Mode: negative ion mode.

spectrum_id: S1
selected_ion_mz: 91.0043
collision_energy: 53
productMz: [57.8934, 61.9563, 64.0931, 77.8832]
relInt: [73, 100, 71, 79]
Likely inorganic or metal-containing ion. Confidence 0.65. Retention time: 7.6 min.

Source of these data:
Organism: Rattus norvegicus
Instrument: Thermo Q Exactive Orbitrap
Treatment: fluoxetine
Health: control (group housed)
Time: 3 weeks treatment
Dose: 15 mg/kg/day
Material: serum
This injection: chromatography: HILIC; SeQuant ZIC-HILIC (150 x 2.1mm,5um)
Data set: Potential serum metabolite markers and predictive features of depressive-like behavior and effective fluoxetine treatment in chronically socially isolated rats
